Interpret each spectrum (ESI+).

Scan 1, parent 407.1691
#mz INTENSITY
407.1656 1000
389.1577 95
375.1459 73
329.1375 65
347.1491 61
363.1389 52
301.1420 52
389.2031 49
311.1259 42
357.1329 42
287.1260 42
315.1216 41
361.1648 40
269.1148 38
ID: Mass differences fit H2O to 389.1577. It comes off at 339 s.

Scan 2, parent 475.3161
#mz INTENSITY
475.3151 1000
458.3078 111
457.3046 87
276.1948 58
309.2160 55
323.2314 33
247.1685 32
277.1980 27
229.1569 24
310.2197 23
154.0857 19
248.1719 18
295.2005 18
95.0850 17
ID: The ion is C27H43N2O5+. Estimated probability 0.95. It comes off at 375 s.
Assigned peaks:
  95.0850: C7H11+
  154.0857: C8H12NO2+
  229.1569: C16H21O+
  247.1685: C16H23O2+
  276.1948: C17H26NO2+
  295.2005: C16H27N2O3+
  309.2160: C17H29N2O3+
  323.2314: C18H31N2O3+
  457.3046: C27H41N2O4+ loss of H2O
  475.3151: C27H43N2O5+ (precursor)

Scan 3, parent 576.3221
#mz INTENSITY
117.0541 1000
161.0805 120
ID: Tentatively COC(=O)COCCOCCOCCOCCOCCOCCOCCOCCOCCOCC(=O)OC (C24H46O14, [M+NH4]+). Estimated probability 0.50. It comes off at 313 s.
Possible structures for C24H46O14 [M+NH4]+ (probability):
  COC(=O)COCCOCCOCCOCCOCCOCCOCCOCCOCCOCC(=O)OC (50%)
  O=C(O)CCOCCOCCOCCOCCOCCOCCOCCOCCOCCOCCC(=O)O (17%)
  other (33%)
Assigned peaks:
  117.0541: C5H9O3+
  161.0805: C7H13O4+

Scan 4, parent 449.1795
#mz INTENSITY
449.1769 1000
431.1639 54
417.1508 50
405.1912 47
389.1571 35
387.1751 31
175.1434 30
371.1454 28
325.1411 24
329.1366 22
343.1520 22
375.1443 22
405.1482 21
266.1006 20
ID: Best ion formula, uncertain: C23H29O9+. It comes off at 376 s.

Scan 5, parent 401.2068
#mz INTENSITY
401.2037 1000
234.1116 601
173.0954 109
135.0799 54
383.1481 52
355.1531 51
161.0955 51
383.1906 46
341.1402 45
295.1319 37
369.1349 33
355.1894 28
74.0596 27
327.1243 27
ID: Ion C22H29N2O5+, likely [M+H]+ of C22H28N2O5; structure open. This scan alone may not settle the call. Estimated probability 0.82. It comes off at 313 s.
Possible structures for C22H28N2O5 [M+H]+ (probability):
  CC(Cc1ccc(OCC2CNC(=O)O2)cc1)NCC(O)COc1ccccc1 (in silico) (16%)
  other (84%)
Assigned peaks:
  74.0596: C3H8NO+
  135.0799: C9H11O+
  161.0955: C11H13O+
  173.0954: C12H13O+
  234.1116: C13H16NO3+
  295.1319: C19H19O3+
  355.1531: C21H23O5+ loss of CH6N2
  401.2037: C22H29N2O5+ (precursor)

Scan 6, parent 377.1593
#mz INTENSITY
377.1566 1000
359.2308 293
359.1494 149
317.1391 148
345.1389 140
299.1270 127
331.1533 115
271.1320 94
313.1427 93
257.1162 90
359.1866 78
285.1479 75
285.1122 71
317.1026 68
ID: Ion C20H25O7+, likely [M+H]+ of C20H24O7; structure open. It comes off at 324 s.

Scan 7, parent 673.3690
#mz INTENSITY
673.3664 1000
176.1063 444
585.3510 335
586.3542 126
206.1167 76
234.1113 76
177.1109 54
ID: Tentative formulas, best first: C36H53N2O10+, score 0.28. It comes off at 354 s.

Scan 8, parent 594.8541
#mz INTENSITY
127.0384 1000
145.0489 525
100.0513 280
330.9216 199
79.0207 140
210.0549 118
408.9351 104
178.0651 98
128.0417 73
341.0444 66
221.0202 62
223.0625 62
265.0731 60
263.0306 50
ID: By mass alone: 145.0489 C6H9O4+, 127.0384 C6H7O3+. It comes off at 325 s.

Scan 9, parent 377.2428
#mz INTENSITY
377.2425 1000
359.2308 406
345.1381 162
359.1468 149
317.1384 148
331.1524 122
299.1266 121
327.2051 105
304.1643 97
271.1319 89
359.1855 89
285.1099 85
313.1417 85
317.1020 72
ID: Best ion formula, uncertain: C21H33N2O4+. It comes off at 327 s.

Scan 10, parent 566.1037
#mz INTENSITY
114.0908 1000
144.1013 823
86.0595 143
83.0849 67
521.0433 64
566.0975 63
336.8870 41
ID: By mass alone: 144.1013 C7H14NO2+, 114.0908 C6H12NO+, 86.0595 C4H8NO+, 83.0849 C6H11+. It comes off at 328 s.

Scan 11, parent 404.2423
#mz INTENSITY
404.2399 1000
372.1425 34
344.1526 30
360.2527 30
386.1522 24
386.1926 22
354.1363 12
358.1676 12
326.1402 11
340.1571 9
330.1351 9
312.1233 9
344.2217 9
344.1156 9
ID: The ion is C23H34NO5+. This scan alone may not settle the call. It comes off at 333 s.

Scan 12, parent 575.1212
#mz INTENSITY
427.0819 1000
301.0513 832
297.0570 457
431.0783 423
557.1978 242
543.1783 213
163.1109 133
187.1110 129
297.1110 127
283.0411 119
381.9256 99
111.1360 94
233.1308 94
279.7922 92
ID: By mass alone: 163.1109 C11H15O+. Tentative formulas, best first: C27H27O12S+, score 0.15. It comes off at 363 s.

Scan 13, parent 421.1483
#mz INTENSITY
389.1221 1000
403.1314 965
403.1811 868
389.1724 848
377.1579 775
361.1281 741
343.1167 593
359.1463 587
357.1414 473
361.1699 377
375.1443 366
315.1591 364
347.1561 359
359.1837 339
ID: Mass differences fit CO2 to 377.1579. It comes off at 314 s.

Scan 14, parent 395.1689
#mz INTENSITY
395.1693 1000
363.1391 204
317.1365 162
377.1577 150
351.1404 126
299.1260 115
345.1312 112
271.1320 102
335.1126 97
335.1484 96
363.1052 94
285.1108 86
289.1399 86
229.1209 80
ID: Ion C20H27O8+, likely [M+H]+ of C20H26O8; structure open. Estimated probability 0.95. It comes off at 333 s.
Assigned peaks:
  229.1209: C15H17O2+
  271.1320: C17H19O3+
  285.1108: C17H17O4+
  299.1260: C18H19O4+ loss of C2H8O4
  317.1365: C18H21O5+ loss of C2H6O3
  335.1484: C18H23O6+ loss of C2H4O2
  345.1312: C19H21O6+ loss of CH6O2
  377.1577: C20H25O7+ loss of H2O
  395.1693: C20H27O8+ (precursor)

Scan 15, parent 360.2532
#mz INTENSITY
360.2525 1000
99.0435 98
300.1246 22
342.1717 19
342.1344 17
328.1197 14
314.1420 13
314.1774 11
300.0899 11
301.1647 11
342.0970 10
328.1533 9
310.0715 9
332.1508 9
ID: By mass alone: 99.0435 C5H7O2+. It comes off at 317 s.

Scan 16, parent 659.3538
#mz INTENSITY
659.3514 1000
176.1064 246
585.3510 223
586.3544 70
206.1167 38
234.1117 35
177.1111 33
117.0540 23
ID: Mass differences fit C2H2O3 to 585.3510. By mass alone: 117.0540 C5H9O3+. Tentative formulas, best first: C36H55N2O5S2+, score 0.26. It comes off at 314 s.

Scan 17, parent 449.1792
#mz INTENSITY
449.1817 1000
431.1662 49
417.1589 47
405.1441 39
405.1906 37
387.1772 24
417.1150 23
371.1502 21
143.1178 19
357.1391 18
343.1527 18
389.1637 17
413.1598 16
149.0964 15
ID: Mass differences fit H2O to 431.1662. By mass alone: 143.1178 C7H15N2O+. It comes off at 346 s.

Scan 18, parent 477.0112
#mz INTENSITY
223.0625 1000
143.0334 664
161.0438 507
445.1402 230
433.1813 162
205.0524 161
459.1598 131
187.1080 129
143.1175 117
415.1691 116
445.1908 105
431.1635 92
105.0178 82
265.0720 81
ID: By mass alone: 161.0438 C6H9O5+, 143.1175 C7H15N2O+, 143.0334 C6H7O4+, 105.0178 C3H5O4+. It comes off at 371 s.

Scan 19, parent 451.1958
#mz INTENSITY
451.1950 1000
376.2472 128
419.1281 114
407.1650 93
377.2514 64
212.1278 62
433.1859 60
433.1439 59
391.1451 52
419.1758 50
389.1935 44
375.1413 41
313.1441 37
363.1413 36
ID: The ion is C23H31O9+. This scan alone may not settle the call. It comes off at 343 s.

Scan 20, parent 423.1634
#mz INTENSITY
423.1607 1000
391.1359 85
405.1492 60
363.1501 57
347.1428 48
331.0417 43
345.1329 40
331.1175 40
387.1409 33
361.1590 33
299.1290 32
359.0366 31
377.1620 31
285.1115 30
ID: The ion is C21H27O9+. This scan alone may not settle the call. It comes off at 334 s.

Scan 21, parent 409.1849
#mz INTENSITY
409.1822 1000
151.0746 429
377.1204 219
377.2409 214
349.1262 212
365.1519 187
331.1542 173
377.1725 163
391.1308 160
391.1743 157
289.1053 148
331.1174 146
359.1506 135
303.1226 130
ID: The ion is C21H29O8+. It comes off at 334 s.

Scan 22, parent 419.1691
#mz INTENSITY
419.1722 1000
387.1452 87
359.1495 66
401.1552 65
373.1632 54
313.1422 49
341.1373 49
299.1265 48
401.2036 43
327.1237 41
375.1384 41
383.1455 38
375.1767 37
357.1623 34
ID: Mass differences fit CH2O2 to 373.1632. It comes off at 339 s.

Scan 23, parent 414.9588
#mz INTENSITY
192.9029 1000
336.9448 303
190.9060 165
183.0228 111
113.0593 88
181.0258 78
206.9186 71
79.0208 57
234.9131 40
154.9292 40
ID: Likely inorganic or metal-containing ion. Estimated probability 0.80. It comes off at 342 s.

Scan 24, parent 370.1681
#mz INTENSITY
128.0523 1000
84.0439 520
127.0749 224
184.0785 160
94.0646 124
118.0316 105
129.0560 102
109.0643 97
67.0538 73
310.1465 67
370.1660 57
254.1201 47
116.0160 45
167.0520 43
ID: Ion C18H28NO5S+, likely [M+H]+ of C18H27NO5S; structure open. Estimated probability 0.84. It comes off at 316 s.
Assigned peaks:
  67.0538: C5H7+
  84.0439: C4H6NO+
  94.0646: C6H8N+
  109.0643: C7H9O+
  116.0160: C4H6NOS+
  118.0316: C4H8NOS+
  127.0749: C7H11O2+
  128.0523: C6H10NS+
  167.0520: C9H11OS+
  184.0785: C9H14NOS+
  254.1201: C13H20NO2S+
  310.1465: C16H24NO3S+ loss of C2H4O2
  370.1660: C18H28NO5S+ (precursor)

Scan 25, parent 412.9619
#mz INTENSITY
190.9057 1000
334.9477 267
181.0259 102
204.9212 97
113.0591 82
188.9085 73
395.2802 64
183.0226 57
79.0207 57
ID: Likely inorganic or metal-containing ion. Estimated probability 0.80. It comes off at 340 s.

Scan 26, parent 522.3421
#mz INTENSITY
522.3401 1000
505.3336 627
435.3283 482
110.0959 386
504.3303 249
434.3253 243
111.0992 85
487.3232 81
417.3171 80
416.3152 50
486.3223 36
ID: Best ion formula, uncertain: C29H48NO7+. This ion alone may not settle the call. It comes off at 359 s.

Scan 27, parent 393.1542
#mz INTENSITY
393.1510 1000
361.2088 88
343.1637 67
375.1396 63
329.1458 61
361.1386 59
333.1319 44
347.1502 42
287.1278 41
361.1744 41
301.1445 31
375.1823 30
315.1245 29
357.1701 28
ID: Best ion formula, uncertain: C20H25O8+. It comes off at 322 s.

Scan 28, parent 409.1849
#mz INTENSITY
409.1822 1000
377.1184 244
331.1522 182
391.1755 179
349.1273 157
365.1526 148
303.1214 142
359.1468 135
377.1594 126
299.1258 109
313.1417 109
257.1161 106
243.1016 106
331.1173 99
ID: Ion C21H29O8+, likely [M+H]+ of C21H28O8; structure open. Estimated probability 0.91. It comes off at 362 s.
Assigned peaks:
  257.1161: C16H17O3+
  299.1258: C18H19O4+
  303.1214: C17H19O5+
  313.1417: C19H21O4+ loss of C2H8O4
  331.1173: C18H19O6+ loss of C3H10O2
  331.1522: C19H23O5+ loss of C2H6O3
  349.1273: C18H21O7+ loss of C3H8O
  359.1468: C20H23O6+ loss of CH6O2
  409.1822: C21H29O8+ (precursor)

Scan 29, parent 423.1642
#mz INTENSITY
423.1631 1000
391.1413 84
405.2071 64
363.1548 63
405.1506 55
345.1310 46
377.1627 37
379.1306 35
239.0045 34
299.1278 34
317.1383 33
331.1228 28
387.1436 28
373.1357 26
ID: Ion C21H27O9+, likely [M+H]+ of C21H26O9; structure open. It comes off at 310 s.

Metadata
Source given for the study: environmental samples
Instrument: LTQ Orbitrap Elite
Study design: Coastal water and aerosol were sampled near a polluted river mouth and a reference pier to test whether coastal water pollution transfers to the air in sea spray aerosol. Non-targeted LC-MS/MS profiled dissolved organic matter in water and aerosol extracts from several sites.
Extract: PPL solid-phase extraction
Setting: pier ocean water
Method: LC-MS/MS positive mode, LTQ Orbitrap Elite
Site: Imperial Beach
Material: seawater or river water
Latitude and longitude as deposited: 32.58 N, 117.14 W
Dataset: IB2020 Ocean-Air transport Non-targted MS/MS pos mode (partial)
